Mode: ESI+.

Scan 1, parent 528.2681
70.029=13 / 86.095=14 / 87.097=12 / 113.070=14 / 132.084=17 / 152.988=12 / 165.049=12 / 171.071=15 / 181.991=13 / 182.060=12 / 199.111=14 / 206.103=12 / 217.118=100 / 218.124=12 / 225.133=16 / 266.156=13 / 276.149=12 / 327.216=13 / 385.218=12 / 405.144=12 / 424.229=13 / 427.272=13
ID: Fragments with one fitting formula: 86.095 C5H12N+, 70.029 C3H4NO+. Formula: undetermined. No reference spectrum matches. Eluted at 3.3 min.

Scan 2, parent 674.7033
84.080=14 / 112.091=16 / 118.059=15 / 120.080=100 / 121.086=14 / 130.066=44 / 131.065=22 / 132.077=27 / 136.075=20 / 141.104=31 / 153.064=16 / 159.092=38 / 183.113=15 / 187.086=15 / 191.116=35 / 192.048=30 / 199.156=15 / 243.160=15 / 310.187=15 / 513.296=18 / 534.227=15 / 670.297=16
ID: Fragments with one fitting formula: 130.066 C9H8N+, 84.080 C5H10N+. Often a marker: 130.066 (indole methylene); isomers are possible. Formula: undetermined. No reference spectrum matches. Eluted at 4.1 min.

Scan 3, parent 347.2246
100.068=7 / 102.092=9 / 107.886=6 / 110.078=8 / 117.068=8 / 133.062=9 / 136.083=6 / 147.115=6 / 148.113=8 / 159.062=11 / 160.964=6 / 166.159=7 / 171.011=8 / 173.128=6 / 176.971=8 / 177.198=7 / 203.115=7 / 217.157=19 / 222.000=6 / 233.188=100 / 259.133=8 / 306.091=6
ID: Fragments with one fitting formula: 166.159 C11H20N+, 102.092 C5H12NO+. Formula: undetermined. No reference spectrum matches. Eluted at 5.1 min.

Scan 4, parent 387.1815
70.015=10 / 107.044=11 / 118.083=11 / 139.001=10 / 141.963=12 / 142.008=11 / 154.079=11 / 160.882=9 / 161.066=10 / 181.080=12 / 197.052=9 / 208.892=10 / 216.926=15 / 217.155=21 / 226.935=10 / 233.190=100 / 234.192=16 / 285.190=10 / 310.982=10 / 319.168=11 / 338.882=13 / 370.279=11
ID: Ion formula probably C22H27O6+. This scan alone may not settle the call. Much of the strong signal is not assigned to this ion. Eluted at 5.4 min.

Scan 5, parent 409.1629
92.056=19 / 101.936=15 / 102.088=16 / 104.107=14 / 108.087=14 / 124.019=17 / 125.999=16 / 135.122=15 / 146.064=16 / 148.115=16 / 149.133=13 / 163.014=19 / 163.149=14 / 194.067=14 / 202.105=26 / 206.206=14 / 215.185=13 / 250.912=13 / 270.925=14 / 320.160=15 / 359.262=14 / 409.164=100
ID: Ion formula probably C22H26NaO6+. This scan alone may not settle the call. Much of the strong signal is not assigned to this ion. Eluted at 5.6 min.

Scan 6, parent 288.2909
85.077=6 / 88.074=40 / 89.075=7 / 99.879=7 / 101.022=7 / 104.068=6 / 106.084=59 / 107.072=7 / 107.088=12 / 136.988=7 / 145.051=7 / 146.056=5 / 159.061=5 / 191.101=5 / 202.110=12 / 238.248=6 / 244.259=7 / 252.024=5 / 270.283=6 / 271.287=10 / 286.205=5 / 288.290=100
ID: Ion formula probably C17H38NO2+. This scan alone may not settle the call. Much of the strong signal is not assigned to this ion. Eluted at 5.8 min.

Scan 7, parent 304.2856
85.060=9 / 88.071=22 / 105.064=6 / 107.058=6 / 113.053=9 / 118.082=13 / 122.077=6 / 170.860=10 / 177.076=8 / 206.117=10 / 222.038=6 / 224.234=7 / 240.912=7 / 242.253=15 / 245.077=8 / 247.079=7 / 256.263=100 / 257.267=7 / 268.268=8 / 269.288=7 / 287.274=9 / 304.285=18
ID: Ion formula C17H38NO3+; adduct and structure open. This scan alone may not settle the call. Eluted at 6.0 min.
Assigned peaks: 256.263: C16H34NO+ (loss of CH4O2); 304.285: C17H38NO3+ (precursor)

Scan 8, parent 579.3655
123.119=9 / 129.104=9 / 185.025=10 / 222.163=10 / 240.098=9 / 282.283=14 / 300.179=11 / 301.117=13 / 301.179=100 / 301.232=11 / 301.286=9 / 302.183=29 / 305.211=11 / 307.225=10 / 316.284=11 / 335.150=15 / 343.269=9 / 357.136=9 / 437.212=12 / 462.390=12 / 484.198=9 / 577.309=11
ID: Ion formula C34H52NaO6+; adduct and structure open. This scan alone may not settle the call. Eluted at 6.5 min.
Assigned peaks: 305.211: C19H29O3+; 335.150: C18H23O6+

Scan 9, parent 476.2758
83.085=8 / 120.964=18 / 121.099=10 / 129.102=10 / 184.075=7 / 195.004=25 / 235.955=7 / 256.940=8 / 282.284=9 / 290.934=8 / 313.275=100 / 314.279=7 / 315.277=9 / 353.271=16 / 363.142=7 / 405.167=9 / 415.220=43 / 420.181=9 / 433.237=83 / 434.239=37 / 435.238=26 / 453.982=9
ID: A weak lead: LPE 16:0, C21H44NO7P, [M+Na]+. Eluted at 6.7 min.
Assigned peaks: 83.085: C6H11+; 313.275: C19H37O3+ (loss of C2H7NNaO4P); 415.220: C19H37NaO6P+ (loss of C2H7NO)

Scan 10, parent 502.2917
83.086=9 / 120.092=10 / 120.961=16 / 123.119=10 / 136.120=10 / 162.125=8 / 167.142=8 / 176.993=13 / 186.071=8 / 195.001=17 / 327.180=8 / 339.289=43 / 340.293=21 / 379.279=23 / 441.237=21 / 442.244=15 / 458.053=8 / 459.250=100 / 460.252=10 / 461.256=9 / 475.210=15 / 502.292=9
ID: Likely formula C23H46NO7P ([M+Na]+, ion C23H46NNaO7P+). Eluted at 6.9 min.
Assigned peaks: 83.086: C6H11+; 162.125: C9H17NNa+; 167.142: C11H19O+; 195.001: C3H9NaO6P+; 339.289: C21H39O3+ (loss of C2H7NNaO4P); 379.279: C21H40NaO4+ (loss of C2H6NO3P); 441.237: C21H39NaO6P+ (loss of C2H7NO); 459.250: C21H41NaO7P+ (loss of C2H5N); 502.292: C23H46NNaO7P+ (precursor)

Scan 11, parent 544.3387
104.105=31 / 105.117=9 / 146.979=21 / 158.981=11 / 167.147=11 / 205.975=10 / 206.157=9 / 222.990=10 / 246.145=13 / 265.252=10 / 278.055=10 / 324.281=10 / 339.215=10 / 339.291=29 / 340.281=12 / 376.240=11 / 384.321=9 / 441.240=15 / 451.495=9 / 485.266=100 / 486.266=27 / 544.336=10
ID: Probably LPC 20:4, C28H50NO7P, as [M+H]+. Eluted at 6.9 min.
Assigned peaks: 265.252: C18H33O+; 278.055: C13H13NO4P+; 340.281: C20H38NO3+; 441.240: C23H38O6P+ (loss of C5H13NO); 485.266: C25H42O7P+ (loss of C3H9N); 544.336: C28H51NO7P+ (precursor)

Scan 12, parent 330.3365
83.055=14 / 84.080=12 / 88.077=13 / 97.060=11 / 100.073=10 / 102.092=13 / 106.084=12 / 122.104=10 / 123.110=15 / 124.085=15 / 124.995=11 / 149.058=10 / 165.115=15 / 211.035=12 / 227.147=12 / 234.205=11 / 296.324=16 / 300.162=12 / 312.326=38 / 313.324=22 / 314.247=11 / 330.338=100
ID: Ion formula probably C20H44NO2+. Much of the strong signal is not assigned to this ion. Eluted at 7.0 min.

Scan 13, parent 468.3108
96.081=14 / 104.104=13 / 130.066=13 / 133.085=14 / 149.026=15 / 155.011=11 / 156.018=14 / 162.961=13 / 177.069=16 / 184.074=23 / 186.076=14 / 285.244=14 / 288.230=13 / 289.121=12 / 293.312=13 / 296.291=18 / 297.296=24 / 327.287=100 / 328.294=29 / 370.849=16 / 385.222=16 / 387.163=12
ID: Ion formula C22H47NO7P+; adduct and structure open. This scan alone may not settle the call. Eluted at 7.0 min.

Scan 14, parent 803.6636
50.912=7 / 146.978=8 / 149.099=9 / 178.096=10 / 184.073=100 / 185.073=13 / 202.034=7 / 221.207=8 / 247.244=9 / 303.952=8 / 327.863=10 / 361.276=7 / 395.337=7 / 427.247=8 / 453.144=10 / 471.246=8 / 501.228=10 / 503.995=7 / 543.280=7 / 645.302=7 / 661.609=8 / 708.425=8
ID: A weak lead: SM 40:0;O4, C45H93N2O8P, [M+H-H2O]+. Eluted at 7.1 min.

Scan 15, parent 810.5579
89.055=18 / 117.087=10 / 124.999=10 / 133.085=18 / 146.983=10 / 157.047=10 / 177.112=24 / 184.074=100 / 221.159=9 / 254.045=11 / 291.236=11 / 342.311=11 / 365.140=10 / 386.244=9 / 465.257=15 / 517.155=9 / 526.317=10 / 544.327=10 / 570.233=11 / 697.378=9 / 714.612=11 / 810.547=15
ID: Ion formula probably C45H81NO9P+. This scan alone may not settle the call. Eluted at 7.3 min.
Assigned peaks: 124.999: C2H6O4P+; 146.983: C4H4O4P+; 254.045: C14H8NO4+; 465.257: C22H42O8P+

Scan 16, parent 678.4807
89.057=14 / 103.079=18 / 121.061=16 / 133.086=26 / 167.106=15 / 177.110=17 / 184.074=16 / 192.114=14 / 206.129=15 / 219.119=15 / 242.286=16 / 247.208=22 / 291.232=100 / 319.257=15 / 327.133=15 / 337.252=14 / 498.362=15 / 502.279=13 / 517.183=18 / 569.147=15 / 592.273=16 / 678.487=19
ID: Likely formula C35H64O11 ([M+NH4]+, ion C35H68NO11+). Eluted at 7.3 min.

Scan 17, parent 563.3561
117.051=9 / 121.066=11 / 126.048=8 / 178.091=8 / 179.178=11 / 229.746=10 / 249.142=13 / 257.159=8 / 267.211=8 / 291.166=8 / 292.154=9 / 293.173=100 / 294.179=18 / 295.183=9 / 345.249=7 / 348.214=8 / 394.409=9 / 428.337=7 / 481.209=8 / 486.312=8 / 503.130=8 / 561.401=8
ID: Ion formula C30H52NaO8+; adduct and structure open. This scan alone may not settle the call. Eluted at 7.6 min.
Assigned peaks: 121.066: C8H9O+; 267.211: C20H27+

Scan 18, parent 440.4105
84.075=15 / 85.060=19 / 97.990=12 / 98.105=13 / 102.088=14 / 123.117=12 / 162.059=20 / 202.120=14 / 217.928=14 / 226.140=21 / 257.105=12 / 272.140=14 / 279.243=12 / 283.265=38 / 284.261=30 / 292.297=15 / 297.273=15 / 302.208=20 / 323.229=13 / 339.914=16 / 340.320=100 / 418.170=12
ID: Ion formula probably C27H54NO3+. This scan alone may not settle the call. Much of the strong signal is not assigned to this ion. Eluted at 7.8 min.

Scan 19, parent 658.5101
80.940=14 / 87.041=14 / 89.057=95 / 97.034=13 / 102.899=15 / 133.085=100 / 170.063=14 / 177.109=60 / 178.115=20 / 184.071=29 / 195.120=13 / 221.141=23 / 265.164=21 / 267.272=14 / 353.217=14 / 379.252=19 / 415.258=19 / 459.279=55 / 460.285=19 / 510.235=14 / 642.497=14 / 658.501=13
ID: Ion formula probably C33H72NO11+. The call may need more than this one scan. Eluted at 7.8 min.

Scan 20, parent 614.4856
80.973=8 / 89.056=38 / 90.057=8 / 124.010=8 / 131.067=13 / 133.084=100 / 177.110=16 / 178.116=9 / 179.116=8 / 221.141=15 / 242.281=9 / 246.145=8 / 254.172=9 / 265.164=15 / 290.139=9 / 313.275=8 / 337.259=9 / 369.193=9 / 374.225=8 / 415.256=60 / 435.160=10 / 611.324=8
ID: Ion formula probably C31H68NO10+. This scan alone may not settle the call. Eluted at 7.9 min.

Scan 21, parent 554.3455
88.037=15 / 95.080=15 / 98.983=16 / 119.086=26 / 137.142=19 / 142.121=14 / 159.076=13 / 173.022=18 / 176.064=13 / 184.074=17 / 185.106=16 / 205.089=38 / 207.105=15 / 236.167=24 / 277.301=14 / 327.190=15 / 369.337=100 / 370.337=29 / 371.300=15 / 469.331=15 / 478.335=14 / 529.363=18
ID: A weak lead: LPS 20:0, C26H52NO9P, [M+H]+. Eluted at 8.0 min.
Assigned peaks: 98.983: H4O4P+; 119.086: C9H11+; 142.121: C8H16NO+; 327.190: C14H32O6P+; 369.337: C23H45O3+ (loss of C3H8NO6P)

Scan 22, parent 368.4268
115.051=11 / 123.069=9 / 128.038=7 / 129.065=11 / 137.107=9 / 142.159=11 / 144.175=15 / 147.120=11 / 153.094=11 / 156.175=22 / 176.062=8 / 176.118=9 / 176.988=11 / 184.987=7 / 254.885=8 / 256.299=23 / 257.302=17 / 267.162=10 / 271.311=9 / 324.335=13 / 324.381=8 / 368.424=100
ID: Likely formula C25H54N ([M]+, ion C25H54N+). Eluted at 8.2 min.

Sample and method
Species named by the depositors: Homo sapiens
Acquired on: maXis
Preparation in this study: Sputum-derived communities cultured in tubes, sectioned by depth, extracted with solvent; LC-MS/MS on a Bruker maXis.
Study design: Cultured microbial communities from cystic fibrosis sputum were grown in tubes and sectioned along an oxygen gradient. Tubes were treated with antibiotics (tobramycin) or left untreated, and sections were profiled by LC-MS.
Material: sputum culture section
Title: 3D WinCF Tubes
